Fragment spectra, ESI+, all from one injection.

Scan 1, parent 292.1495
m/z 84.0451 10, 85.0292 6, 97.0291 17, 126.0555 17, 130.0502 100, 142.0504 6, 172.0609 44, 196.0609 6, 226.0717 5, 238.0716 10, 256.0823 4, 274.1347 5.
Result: Low-mass fragments fit 142.0504 C6H8NO3+, 130.0502 C5H8NO3+, 126.0555 C6H8NO2+, 97.0291 C5H5O2+, 85.0292 C4H5O2+, 84.0451 C4H6NO+. It comes off at 135 s.

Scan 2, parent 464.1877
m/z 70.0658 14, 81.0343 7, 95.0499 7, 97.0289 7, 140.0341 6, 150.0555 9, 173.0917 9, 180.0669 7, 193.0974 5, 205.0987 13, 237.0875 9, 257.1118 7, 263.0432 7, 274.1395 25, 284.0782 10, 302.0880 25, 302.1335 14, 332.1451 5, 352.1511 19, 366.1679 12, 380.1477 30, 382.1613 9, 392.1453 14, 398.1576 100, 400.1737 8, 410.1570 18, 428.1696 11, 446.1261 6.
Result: Neutral losses: 2 H2O to 428.1696, 3 H2O to 410.1570. Low-mass fragments fit 97.0289 C5H5O2+, 95.0499 C6H7O+, 81.0343 C5H5O+, 70.0658 C4H8N+. It comes off at 135 s.

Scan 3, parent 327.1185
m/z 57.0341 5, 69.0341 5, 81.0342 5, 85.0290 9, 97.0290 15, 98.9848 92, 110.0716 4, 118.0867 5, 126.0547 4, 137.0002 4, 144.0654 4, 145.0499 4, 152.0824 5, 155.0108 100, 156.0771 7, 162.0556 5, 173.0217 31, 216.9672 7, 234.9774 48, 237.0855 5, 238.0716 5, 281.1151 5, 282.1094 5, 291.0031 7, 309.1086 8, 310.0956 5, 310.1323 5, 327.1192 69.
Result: Ion formula probably C14H19N2O7+. Another ion of the same compound would help confirm this. Much of the strong signal is not assigned to this ion. It comes off at 135 s.

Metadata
Source given for the study: cereal vinegar sediment (food)
Acquired on: Q Exactive HF-X
Preparation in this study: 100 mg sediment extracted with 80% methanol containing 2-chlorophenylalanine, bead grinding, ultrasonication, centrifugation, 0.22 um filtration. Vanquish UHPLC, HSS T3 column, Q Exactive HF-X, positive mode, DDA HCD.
Method: positive mode, HSS T3, Q Exactive HF-X
Material: cereal vinegar sediment
Extract: 80% methanol
Data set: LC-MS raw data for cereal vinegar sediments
